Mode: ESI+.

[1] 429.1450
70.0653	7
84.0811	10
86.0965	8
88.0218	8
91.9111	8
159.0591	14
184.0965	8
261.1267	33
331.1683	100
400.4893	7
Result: Likely formula C15H29N2O8PS ([M+H]+, ion C15H30N2O8PS+). Elutes at 2.9 min.
Peak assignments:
  70.0653 C4H8N+
  84.0811 C5H10N+
  86.0965 C5H12N+
  88.0218 C3H6NS+
  159.0591 C6H11N2OS+
  184.0965 C9H14NO3+
  261.1267 C11H21N2O3S+
  331.1683 C15H27N2O4S+ (loss of H3PO4)
Possible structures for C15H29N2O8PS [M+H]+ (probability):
  butanoyl-4'-phosphopantetheine, CCCC(=O)SCCNC(=O)CCNC(=O)C(O)C(C)(C)COP(=O)(O)O: 0.48
  other: 0.52

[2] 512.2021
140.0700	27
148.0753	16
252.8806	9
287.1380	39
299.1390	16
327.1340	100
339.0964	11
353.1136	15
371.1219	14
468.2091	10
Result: Ion formula probably C26H30N3O8+. Elutes at 2.9 min.
Peak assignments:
  140.0700 C7H10NO2+
  148.0753 C9H10NO+
  287.1380 C16H19N2O3+
  299.1390 C17H19N2O3+
  327.1340 C18H19N2O4+
  339.0964 C18H15N2O5+
  353.1136 C19H17N2O5+
  371.1219 C19H19N2O6+

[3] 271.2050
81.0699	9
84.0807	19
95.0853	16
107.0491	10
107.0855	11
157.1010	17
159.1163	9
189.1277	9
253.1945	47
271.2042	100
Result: Neutral losses: H2O to 253.1945. By mass alone: 159.1163 C12H15+, 157.1010 C12H13+, 107.0855 C8H11+, 107.0491 C7H7O+, 95.0853 C7H11+, 81.0699 C6H9+. No confident formula. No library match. Elutes at 2.9 min.

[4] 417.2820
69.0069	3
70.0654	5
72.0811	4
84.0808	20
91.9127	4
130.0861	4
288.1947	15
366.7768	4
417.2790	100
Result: By mass alone: 130.0861 C6H12NO2+, 84.0808 C5H10N+, 72.0811 C4H10N+, 70.0654 C4H8N+. Possible markers: 84.0808 (lysine or pipecolate immonium), 70.0654 (proline immonium). No confident formula. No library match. Elutes at 2.9 min.

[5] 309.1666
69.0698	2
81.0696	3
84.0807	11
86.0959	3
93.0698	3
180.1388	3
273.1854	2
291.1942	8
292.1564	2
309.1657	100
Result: By mass alone: 93.0698 C7H9+, 86.0959 C5H12N+, 84.0807 C5H10N+, 81.0696 C6H9+, 69.0698 C5H9+. Possible markers: 86.0959 (leucine or isoleucine immonium), 84.0807 (lysine or pipecolate immonium). No confident formula. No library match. Elutes at 2.9 min.

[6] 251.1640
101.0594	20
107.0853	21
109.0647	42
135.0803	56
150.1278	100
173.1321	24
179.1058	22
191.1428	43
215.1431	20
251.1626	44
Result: Ion formula probably C15H23O3+. Elutes at 2.9 min.
Peak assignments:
  101.0594 C5H9O2+
  107.0853 C8H11+
  109.0647 C7H9O+
  135.0803 C9H11O+
  173.1321 C13H17+ (loss of C2H6O3)
  179.1058 C11H15O2+ (loss of C4H8O)
  191.1428 C13H19O+ (loss of C2H4O2)
  215.1431 C15H19O+ (loss of 2 H2O)
  251.1626 precursor
Possible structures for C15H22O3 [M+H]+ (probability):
  COC(=O)C1C=C(C)C(=O)C2CC(C)(C)CCC12: 0.21
  COC(=O)C12CC=C(C)C(=O)C1CC(C)(C)CC2: 0.06
  CC(=O)C1=C2C(C(C)C)CCC(C)C2(O)CC1=O: 0.04
  other: 0.69

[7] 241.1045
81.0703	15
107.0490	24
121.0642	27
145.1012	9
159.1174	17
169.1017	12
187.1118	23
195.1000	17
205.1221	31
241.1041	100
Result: Neutral losses: CH2O2 to 195.1000. By mass alone: 169.1017 C13H13+, 81.0703 C6H9+. No confident formula. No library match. Elutes at 3.0 min.

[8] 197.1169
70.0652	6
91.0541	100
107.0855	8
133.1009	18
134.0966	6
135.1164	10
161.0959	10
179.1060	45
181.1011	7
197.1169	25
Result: Tentatively Loliolide, CC1(C)CC(O)CC2(C)OC(=O)C=C12 (C11H16O3, [M+H]+). Elutes at 3.0 min.
Peak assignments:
  91.0541 C7H7+
  107.0855 C8H11+ (loss of C3H6O3)
  133.1009 C10H13+ (loss of CH2O2 + H2O)
  135.1164 C10H15+ (loss of CH2O3)
  161.0959 C11H13O+ (loss of 2 H2O)
  179.1060 C11H15O2+ (loss of H2O)
  197.1169 precursor
Possible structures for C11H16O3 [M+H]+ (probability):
  Loliolide, CC1(C)CC(O)CC2(C)OC(=O)C=C12: 0.58
  9-ethyl-8-hydroxy-4-oxatricyclo[5.2.1.02,6]decan-3-one, CCC1C(O)C2CC1C1C(=O)OCC21: 0.06
  8-ethyl-8-hydroxy-4-oxatricyclo[5.2.1.02,6]decan-3-one, CCC1(O)CC2CC1C1COC(=O)C21: 0.05
  8-ethyl-9-hydroxy-4-oxatricyclo[5.2.1.02,6]decan-3-one, CCC1C(O)C2CC1C1COC(=O)C21: 0.05
  other: 0.26

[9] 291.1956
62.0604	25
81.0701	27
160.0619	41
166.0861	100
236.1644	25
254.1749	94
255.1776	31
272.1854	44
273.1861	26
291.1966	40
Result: Neutral losses: H2O to 273.1861. By mass alone: 81.0701 C6H9+, 62.0604 C2H8NO+. No confident formula. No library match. Elutes at 3.0 min.

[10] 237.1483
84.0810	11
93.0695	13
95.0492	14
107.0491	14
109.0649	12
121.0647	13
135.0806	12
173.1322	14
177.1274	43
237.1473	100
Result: Neutral losses: C2H4O2 to 177.1274, CH2O2 + H2O to 173.1322. By mass alone: 173.1322 C13H17+, 135.0806 C9H11O+, 121.0647 C8H9O+, 109.0649 C7H9O+, 107.0491 C7H7O+, 95.0492 C6H7O+, 93.0695 C7H9+, 84.0810 C5H10N+. Possible markers: 84.0810 (lysine or pipecolate immonium). No confident formula. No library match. Elutes at 3.0 min.

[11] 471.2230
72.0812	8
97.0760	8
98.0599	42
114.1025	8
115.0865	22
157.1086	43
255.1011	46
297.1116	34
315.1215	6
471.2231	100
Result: By mass alone: 115.0865 C5H11N2O+, 114.1025 C5H12N3+, 98.0599 C5H8NO+, 97.0760 C5H9N2+, 72.0812 C4H10N+. Ranked ion formulas (unconfirmed): C24H31N4O6+ (82% of fragment height). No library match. Elutes at 3.0 min.

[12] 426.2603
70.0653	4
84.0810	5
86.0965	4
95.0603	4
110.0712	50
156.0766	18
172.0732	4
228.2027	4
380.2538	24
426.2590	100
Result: By mass alone: 156.0766 C6H10N3O2+, 110.0712 C5H8N3+, 95.0603 C5H7N2+, 86.0965 C5H12N+, 84.0810 C5H10N+, 70.0653 C4H8N+. Possible markers: 110.0712 (histidine immonium). Ranked ion formulas (unconfirmed): C21H36N3O6+ (88% of fragment height). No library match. Elutes at 3.0 min.

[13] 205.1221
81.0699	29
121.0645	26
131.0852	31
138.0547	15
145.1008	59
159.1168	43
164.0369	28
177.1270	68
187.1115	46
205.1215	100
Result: Neutral losses: H2O to 187.1115, CO to 177.1270, CH2O2 to 159.1168, C2H4O2 to 145.1008. By mass alone: 159.1168 C12H15+, 145.1008 C11H13+, 131.0852 C10H11+, 121.0645 C8H9O+, 81.0699 C6H9+. No confident formula. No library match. Elutes at 3.1 min.

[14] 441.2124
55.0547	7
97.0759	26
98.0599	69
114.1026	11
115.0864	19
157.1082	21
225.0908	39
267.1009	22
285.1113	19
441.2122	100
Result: Likely formula C23H28N4O5 ([M+H]+, ion C23H29N4O5+). Elutes at 3.1 min.
Peak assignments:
  55.0547 C4H7+
  97.0759 C5H9N2+
  98.0599 C5H8NO+
  114.1026 C5H12N3+
  115.0864 C5H11N2O+
  157.1082 C6H13N4O+
  225.0908 C15H13O2+
  267.1009 C17H15O3+
  285.1113 C17H17O4+
  441.2122 precursor
Possible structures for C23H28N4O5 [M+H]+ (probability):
  N=C(N)NCCCCNC(=O)C1c2cc(CCC(=O)O)ccc2OC1c1ccc(O)cc1 (in silico): 0.13
  N=C(N)NCCCCNC(=O)C1C(c2ccc(O)cc2)C(C(=O)O)C1c1ccc(O)cc1 (in silico): 0.03
  other: 0.84

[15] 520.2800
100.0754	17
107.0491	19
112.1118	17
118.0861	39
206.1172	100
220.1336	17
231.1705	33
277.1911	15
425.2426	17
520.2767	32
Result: Ion formula probably C30H38N3O5+. A better scan would help confirm this. Elutes at 3.1 min.
Peak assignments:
  100.0754 C5H10NO+
  107.0491 C7H7O+
  112.1118 C7H14N+
  118.0861 C5H12NO2+
  206.1172 C12H16NO2+
  220.1336 C13H18NO2+
  231.1705 C11H23N2O3+
  277.1911 C16H25N2O2+
  425.2426 C25H33N2O4+ (loss of C5H5NO)
  520.2767 precursor

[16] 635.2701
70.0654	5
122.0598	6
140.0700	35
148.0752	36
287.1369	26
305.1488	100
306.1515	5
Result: Likely formula C31H40N2O12 ([M+H]+, ion C31H41N2O12+). The selected precursor is its M+2 isotope peak. Elutes at 3.1 min.

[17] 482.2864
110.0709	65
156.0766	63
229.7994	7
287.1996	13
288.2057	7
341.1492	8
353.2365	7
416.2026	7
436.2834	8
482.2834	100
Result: Ion formula probably C24H40N3O7+. A better scan would help confirm this. Elutes at 3.1 min.
Peak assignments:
  110.0709 C5H8N3+
  156.0766 C6H10N3O2+
  287.1996 C19H27O2+
  288.2057 C17H26N3O+
  482.2834 precursor

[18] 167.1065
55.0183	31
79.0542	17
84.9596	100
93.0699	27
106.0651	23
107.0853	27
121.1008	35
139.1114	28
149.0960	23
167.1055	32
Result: Composition C10H15O2+; not identified further. Elutes at 3.1 min.
Peak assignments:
  55.0183 C3H3O+
  79.0542 C6H7+ (loss of C4H8O2)
  93.0699 C7H9+ (loss of C3H6O2)
  107.0853 C8H11+ (loss of C2H4O2)
  121.1008 C9H13+ (loss of CH2O2)
  139.1114 C9H15O+ (loss of CO)
  149.0960 C10H13O+ (loss of H2O)
  167.1055 precursor

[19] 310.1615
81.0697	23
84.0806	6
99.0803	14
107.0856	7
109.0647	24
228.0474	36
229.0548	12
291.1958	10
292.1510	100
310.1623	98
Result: Likely formula C14H25NO5 ([M+Na]+, ion C14H25NNaO5+). This ion alone may not settle the call. Elutes at 3.1 min.
Peak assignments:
  81.0697 C6H9+
  84.0806 C5H10N+
  99.0803 C6H11O+
  107.0856 C8H11+
  109.0647 C7H9O+
  292.1510 C14H23NNaO4+ (loss of H2O)
  310.1623 precursor

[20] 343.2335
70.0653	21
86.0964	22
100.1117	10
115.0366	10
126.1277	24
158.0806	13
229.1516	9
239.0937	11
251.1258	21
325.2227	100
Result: Neutral losses: H2O to 325.2227. Ranked ion formulas (unconfirmed): C16H31N4O4+ (62% of fragment height). Top candidate: [M+H]+ of C16H30N4O4. Assuming C16H31N4O4+: main product ions: 325.2227 C16H29N4O3+, 158.0806 C7H12NO3+, 126.1277 C8H16N+, 100.1117 C6H14N+, 86.0964 C5H12N+, 70.0653 C4H8N+. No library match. Elutes at 3.1 min.

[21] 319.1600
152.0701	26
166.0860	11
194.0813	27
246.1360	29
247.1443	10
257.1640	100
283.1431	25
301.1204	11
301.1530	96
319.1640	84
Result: No confident formula. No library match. Elutes at 3.1 min.

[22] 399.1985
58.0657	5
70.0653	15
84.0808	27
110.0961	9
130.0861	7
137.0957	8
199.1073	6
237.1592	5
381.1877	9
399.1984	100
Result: Neutral losses: H2O to 381.1877. By mass alone: 130.0861 C6H12NO2+, 110.0961 C7H12N+, 84.0808 C5H10N+, 70.0653 C4H8N+, 58.0657 C3H8N+. Possible markers: 84.0808 (lysine or pipecolate immonium), 70.0653 (proline immonium). No confident formula. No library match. Elutes at 3.1 min.

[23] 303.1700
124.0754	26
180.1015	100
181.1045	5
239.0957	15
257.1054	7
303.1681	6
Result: Ion formula probably C17H23N2O3+. Elutes at 3.1 min.
Peak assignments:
  124.0754 C7H10NO+
  180.1015 C10H14NO2+
  303.1681 precursor

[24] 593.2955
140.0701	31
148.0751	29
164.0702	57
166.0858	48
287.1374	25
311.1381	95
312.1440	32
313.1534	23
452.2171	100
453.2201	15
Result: Likely formula C32H40N4O7 ([M+H]+, ion C32H41N4O7+). Elutes at 3.1 min.
Peak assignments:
  140.0701 C7H10NO2+
  148.0751 C9H10NO+
  164.0702 C9H10NO2+
  166.0858 C9H12NO2+
  287.1374 C16H19N2O3+
  311.1381 C18H19N2O3+
  313.1534 C18H21N2O3+
  452.2171 C25H30N3O5+

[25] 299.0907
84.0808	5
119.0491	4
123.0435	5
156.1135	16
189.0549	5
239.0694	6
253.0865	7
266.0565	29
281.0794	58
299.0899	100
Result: Likely formula C17H14O5 ([M+H]+, ion C17H15O5+). Elutes at 3.2 min.
Peak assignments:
  119.0491 C8H7O+
  123.0435 C7H7O2+
  189.0549 C11H9O3+
  239.0694 C15H11O3+ (loss of C2H4O2)
  253.0865 C16H13O3+ (loss of CH2O2)
  266.0565 C16H10O4+•
  281.0794 C17H13O4+ (loss of H2O)
  299.0899 precursor

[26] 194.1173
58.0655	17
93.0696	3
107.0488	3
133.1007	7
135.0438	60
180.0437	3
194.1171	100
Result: [M]+ of C11H16NO2; a weak lead is (4-carboxyphenyl)methyl-trimethylazanium, C[N+](C)(C)Cc1ccc(C(=O)O)cc1 or something close to it. Elutes at 3.2 min.
Peak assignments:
  58.0655 C3H8N+
  93.0696 C7H9+
  107.0488 C7H7O+ (loss of C4H9NO)
  133.1007 C10H13+ (loss of CH3NO2)
  135.0438 C8H7O2+ (loss of C3H9N)
  194.1171 precursor
Possible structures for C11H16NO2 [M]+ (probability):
  (4-carboxyphenyl)methyl-trimethylazanium, C[N+](C)(C)Cc1ccc(C(=O)O)cc1: 0.48
  (3-carboxyphenyl)methyl-trimethylazanium, C[N+](C)(C)Cc1cccc(C(=O)O)c1: 0.06
  other: 0.46

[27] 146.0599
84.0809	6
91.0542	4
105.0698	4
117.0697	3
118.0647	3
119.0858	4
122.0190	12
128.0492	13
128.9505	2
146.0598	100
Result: Composition C9H8NO+; not identified further. Elutes at 3.2 min.

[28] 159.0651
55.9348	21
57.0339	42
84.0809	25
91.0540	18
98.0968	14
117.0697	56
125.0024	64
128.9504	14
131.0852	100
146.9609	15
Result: By mass alone: 91.0540 C7H7+, 57.0339 C3H5O+. Possible markers: 91.0540 (benzyl or tropylium). No confident formula. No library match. Elutes at 3.2 min.

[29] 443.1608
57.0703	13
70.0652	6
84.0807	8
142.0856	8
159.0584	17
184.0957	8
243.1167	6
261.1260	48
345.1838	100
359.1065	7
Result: Likely formula C16H31N2O8PS ([M+H]+, ion C16H32N2O8PS+). Elutes at 3.2 min.
Peak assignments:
  57.0703 C4H9+
  70.0652 C4H8N+
  84.0807 C5H10N+
  142.0856 C7H12NO2+
  159.0584 C6H11N2OS+
  184.0957 C9H14NO3+
  261.1260 C11H21N2O3S+
  345.1838 C16H29N2O4S+ (loss of H3PO4)
Possible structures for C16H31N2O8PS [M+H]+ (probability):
  CCCCC(=O)SCCNC(=O)CCNC(=O)C(O)C(C)(C)COP(=O)(O)O (in silico): 0.13
  CC(C)CC(=O)SCCNC(=O)CCNC(=O)C(O)C(C)(C)COP(=O)(O)O (in silico): 0.06
  other: 0.81

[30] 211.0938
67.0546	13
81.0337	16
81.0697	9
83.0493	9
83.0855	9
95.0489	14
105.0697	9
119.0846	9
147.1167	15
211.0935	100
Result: Likely formula C9H16O4 ([M+Na]+, ion C9H16NaO4+). A better scan would help confirm this. Elutes at 3.2 min.
Peak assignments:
  67.0546 C5H7+
  81.0337 C5H5O+
  81.0697 C6H9+
  83.0493 C5H7O+
  83.0855 C6H11+
  95.0489 C6H7O+
  105.0697 C8H9+
  119.0846 C9H11+ (loss of H5NaO4)
  211.0935 precursor
Possible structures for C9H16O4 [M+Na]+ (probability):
  Azelaic acid, O=C(O)CCCCCCCC(=O)O: 0.07
  Suberic acid monomethyl ester, COC(=O)CCCCCCC(=O)O: 0.03
  other: 0.90

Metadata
Organism: Mus musculus
Instrument: Q Exactive
Run details: strain: C57BL/6N; treatment: BBS (control); extract: methanol-water (1:1); latitude and longitude as deposited: 42.06 N, 87.67 W; time: post stress; material: stool; sleep: sleep deprivation; method: C18 reverse phase, positive mode, Q Exactive
Study: ONR Primary - Stool
Repository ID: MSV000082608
